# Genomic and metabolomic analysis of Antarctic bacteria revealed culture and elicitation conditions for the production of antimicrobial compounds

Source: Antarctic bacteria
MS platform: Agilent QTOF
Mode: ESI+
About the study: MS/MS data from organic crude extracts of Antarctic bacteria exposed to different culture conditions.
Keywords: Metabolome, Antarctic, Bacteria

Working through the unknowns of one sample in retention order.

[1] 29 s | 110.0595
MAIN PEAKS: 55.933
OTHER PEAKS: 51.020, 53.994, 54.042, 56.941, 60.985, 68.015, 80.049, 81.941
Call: The ion is C6H8NO+. Much of the strong signal is not assigned to this ion.

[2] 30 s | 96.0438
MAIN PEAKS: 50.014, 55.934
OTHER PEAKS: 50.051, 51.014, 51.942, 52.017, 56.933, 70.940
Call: The ion is C5H6NO+. A better scan would help confirm this. Much of the strong signal is not assigned to this ion.

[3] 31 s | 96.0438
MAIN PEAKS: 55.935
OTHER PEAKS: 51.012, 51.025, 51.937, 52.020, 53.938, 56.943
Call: The ion is C5H6NO+. A better scan would help confirm this. Much of the strong signal is not assigned to this ion.

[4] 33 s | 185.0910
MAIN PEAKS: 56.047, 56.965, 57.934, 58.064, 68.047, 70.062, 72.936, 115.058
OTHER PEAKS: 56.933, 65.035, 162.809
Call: [M+H]+ of C8H12N2O3; best candidate, uncertain: pentizidone, CC(=O)C=C(C)NC1CON=C1O.

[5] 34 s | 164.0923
MAIN PEAKS: 52.018 [C3H2N+], 53.013 [C2HN2+], 65.015, 66.022, 67.028 [C3H3N2+], 93.031
OTHER PEAKS: 51.025, 53.023, 54.022, 55.028 [C2H3N2+], 77.010, 78.018, 79.028 [C4H3N2+], 80.038, 92.023 [C4H2N3+], 94.035, 96.056 [C4H6N3+], 107.034, 119.032, 121.049
Call: [M+H]+ of C7H9N5, probably 6-dimethylaminopurine, CN(C)c1ncnc2nc[nH]c12.
Structure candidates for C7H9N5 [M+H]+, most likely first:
- 6-dimethylaminopurine, CN(C)c1ncnc2nc[nH]c12 (0.87)
- something else (0.13)

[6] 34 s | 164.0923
MAIN PEAKS: 53.012 [C2HN2+], 53.026, 65.013 [C3HN2+], 66.021, 67.028 [C3H3N2+]
OTHER PEAKS: 51.013, 51.022 [C4H3+], 52.017 [C3H2N+], 54.020, 77.011, 92.018, 94.034, 95.043, 119.035, 121.052 [C5H5N4+]
Call: [M+H]+ of C7H9N5, probably 6-dimethylaminopurine, CN(C)c1ncnc2nc[nH]c12.
Structure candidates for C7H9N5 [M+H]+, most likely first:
- 6-dimethylaminopurine, CN(C)c1ncnc2nc[nH]c12 (0.85)
- something else (0.15)

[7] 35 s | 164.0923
MAIN PEAKS: 66.021, 93.032
OTHER PEAKS: 52.020, 53.012 [C2HN2+], 54.019, 65.012 [C3HN2+], 67.026, 68.035, 68.052, 71.060 [C3H7N2+], 77.013 [C4HN2+], 79.030 [C4H3N2+], 94.037
Call: [M+H]+ of C7H9N5, probably 6-dimethylaminopurine, CN(C)c1ncnc2nc[nH]c12.
Structure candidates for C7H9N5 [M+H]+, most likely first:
- 6-dimethylaminopurine, CN(C)c1ncnc2nc[nH]c12 (0.87)
- something else (0.13)

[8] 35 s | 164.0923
MAIN PEAKS: 65.014 [C3HN2+], 66.022, 67.027 [C3H3N2+], 68.034
OTHER PEAKS: 51.010, 52.016, 53.014, 54.022, 56.038, 77.010, 77.040, 78.006, 79.029 [C4H3N2+], 80.025 [C3H2N3+], 80.037, 92.025 [C4H2N3+], 93.032, 94.040 [C4H4N3+], 94.050, 96.055 [C4H6N3+], 105.029, 108.045, 119.032, 123.067 [C5H7N4+]
Call: [M+H]+ of C7H9N5, probably 6-dimethylaminopurine, CN(C)c1ncnc2nc[nH]c12.
Structure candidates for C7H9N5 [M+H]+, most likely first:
- 6-dimethylaminopurine, CN(C)c1ncnc2nc[nH]c12 (0.84)
- something else (0.16)

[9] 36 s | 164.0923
MAIN PEAKS: 54.021, 66.021, 67.028 [C3H3N2+], 93.031
OTHER PEAKS: 52.020, 53.012 [C2HN2+], 53.027, 55.028 [C2H3N2+], 65.015 [C3HN2+], 68.032, 76.006, 77.012 [C4HN2+], 79.028 [C4H3N2+], 80.037, 92.025 [C4H2N3+], 94.038 [C4H4N3+], 96.055 [C4H6N3+], 109.075 [C6H9N2+]
Call: [M+H]+ of C7H9N5, probably 6-dimethylaminopurine, CN(C)c1ncnc2nc[nH]c12.
Structure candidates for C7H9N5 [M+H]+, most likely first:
- 6-dimethylaminopurine, CN(C)c1ncnc2nc[nH]c12 (0.86)
- something else (0.14)

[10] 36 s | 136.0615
MAIN PEAKS: 65.013 [C3HN2+], 66.018
OTHER PEAKS: 53.013 [C2HN2+], 55.040, 55.933, 65.036, 65.966, 67.028 [C3H3N2+], 77.010, 77.040, 94.066
Call: The ion is C5H6N5+. A better scan would help confirm this.

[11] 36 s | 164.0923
MAIN PEAKS: 53.013 [C2HN2+], 65.013 [C3HN2+], 66.020, 67.029 [C3H3N2+], 93.033
OTHER PEAKS: 52.016, 54.020, 54.030, 68.027, 77.014 [C4HN2+], 79.028 [C4H3N2+], 94.042, 94.920, 95.043
Call: [M+H]+ of C7H9N5, probably 6-dimethylaminopurine, CN(C)c1ncnc2nc[nH]c12.
Structure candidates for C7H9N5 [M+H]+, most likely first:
- 6-dimethylaminopurine, CN(C)c1ncnc2nc[nH]c12 (0.87)
- something else (0.13)

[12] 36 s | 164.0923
MAIN PEAKS: 52.017 [C3H2N+], 56.035, 65.012 [C3HN2+], 66.022
OTHER PEAKS: 53.014 [C2HN2+], 54.024, 55.028 [C2H3N2+], 67.030 [C3H3N2+], 68.032, 69.038, 76.006, 79.028 [C4H3N2+], 80.021, 93.031, 93.060, 94.043, 95.044, 105.042
Call: [M+H]+ of C7H9N5, probably 6-dimethylaminopurine, CN(C)c1ncnc2nc[nH]c12.
Structure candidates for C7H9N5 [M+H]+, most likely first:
- 6-dimethylaminopurine, CN(C)c1ncnc2nc[nH]c12 (0.85)
- something else (0.15)

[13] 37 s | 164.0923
MAIN PEAKS: 53.025, 54.020, 65.012 [C3HN2+], 66.020, 67.028 [C3H3N2+], 69.042, 80.039
OTHER PEAKS: 51.937, 52.017 [C3H2N+], 53.012 [C2HN2+], 54.032 [C3H4N+], 55.027 [C2H3N2+], 56.037, 68.048 [C4H6N+], 79.028 [C4H3N2+], 93.034, 94.040 [C4H4N3+], 96.054 [C4H6N3+], 120.038, 121.050 [C5H5N4+]
Call: [M+H]+ of C7H9N5, probably 6-dimethylaminopurine, CN(C)c1ncnc2nc[nH]c12.
Structure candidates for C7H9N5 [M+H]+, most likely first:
- 6-dimethylaminopurine, CN(C)c1ncnc2nc[nH]c12 (0.85)
- something else (0.15)

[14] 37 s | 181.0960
MAIN PEAKS: 70.064 [C4H8N+], 80.044
OTHER PEAKS: 51.940, 54.034 [C3H4N+], 55.037, 56.050 [C3H6N+], 68.048 [C4H6N+], 69.051, 71.067, 76.021, 77.037 [C6H5+]
Call: The ion is C9H13N2O2+. A better scan would help confirm this.

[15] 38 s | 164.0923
MAIN PEAKS: 53.024, 54.021, 56.037, 65.015 [C3HN2+], 66.021, 67.027 [C3H3N2+], 69.044 [C3H5N2+], 92.023 [C4H2N3+]
OTHER PEAKS: 52.022, 53.012, 53.039 [C4H5+], 55.032, 68.024, 77.012 [C4HN2+], 79.031, 80.033, 93.058, 94.038 [C4H4N3+], 105.024, 108.040, 119.035 [C5H3N4+], 120.082
Call: [M+H]+ of C7H9N5, probably 6-dimethylaminopurine, CN(C)c1ncnc2nc[nH]c12.
Structure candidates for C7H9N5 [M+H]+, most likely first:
- 6-dimethylaminopurine, CN(C)c1ncnc2nc[nH]c12 (0.83)
- something else (0.17)

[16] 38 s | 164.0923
MAIN PEAKS: 65.011, 66.021, 79.027 [C4H3N2+]
OTHER PEAKS: 52.020, 53.012 [C2HN2+], 53.026, 55.934, 67.025, 77.012 [C4HN2+], 92.023 [C4H2N3+], 93.031, 94.041 [C4H4N3+], 118.041 [C6H4N3+]
Call: [M+H]+ of C7H9N5, probably 6-dimethylaminopurine, CN(C)c1ncnc2nc[nH]c12.
Structure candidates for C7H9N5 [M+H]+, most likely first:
- 6-dimethylaminopurine, CN(C)c1ncnc2nc[nH]c12 (0.87)
- something else (0.13)

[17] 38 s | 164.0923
MAIN PEAKS: 53.011, 66.021, 67.016, 67.031, 80.036, 80.050 [C5H6N+], 92.024 [C4H2N3+], 94.042
OTHER PEAKS: 51.022 [C4H3+], 52.017 [C3H2N+], 53.025, 54.019, 55.029 [C2H3N2+], 56.027, 60.986, 65.013 [C3HN2+], 77.013 [C4HN2+], 79.034, 81.033, 93.031, 121.050 [C5H5N4+]
Call: [M+H]+ of C7H9N5, probably 6-dimethylaminopurine, CN(C)c1ncnc2nc[nH]c12.
Structure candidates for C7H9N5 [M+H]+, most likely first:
- 6-dimethylaminopurine, CN(C)c1ncnc2nc[nH]c12 (0.83)
- something else (0.17)

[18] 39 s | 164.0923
MAIN PEAKS: 53.025, 65.013 [C3HN2+], 66.021, 67.029 [C3H3N2+]
OTHER PEAKS: 51.020, 52.018 [C3H2N+], 52.029, 53.040 [C4H5+], 54.021, 54.035 [C3H4N+], 68.024, 68.047, 77.011, 79.035, 80.025 [C3H2N3+], 80.037, 93.034, 120.039, 121.046, 122.054
Call: [M+H]+ of C7H9N5, probably 6-dimethylaminopurine, CN(C)c1ncnc2nc[nH]c12. Likely class: Imidazopyrimidines.
Structure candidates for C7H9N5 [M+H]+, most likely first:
- 6-dimethylaminopurine, CN(C)c1ncnc2nc[nH]c12 (0.71)
- something else (0.29)

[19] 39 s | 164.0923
MAIN PEAKS: 66.020, 67.029 [C3H3N2+]
OTHER PEAKS: 51.022 [C4H3+], 52.017 [C3H2N+], 53.024, 54.019, 65.014 [C3HN2+], 68.050 [C4H6N+], 76.006, 79.026, 80.030, 80.048 [C5H6N+], 92.020, 93.029, 94.039 [C4H4N3+]
Call: [M+H]+ of C7H9N5, probably 6-dimethylaminopurine, CN(C)c1ncnc2nc[nH]c12.
Structure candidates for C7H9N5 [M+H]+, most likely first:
- 6-dimethylaminopurine, CN(C)c1ncnc2nc[nH]c12 (0.86)
- something else (0.14)
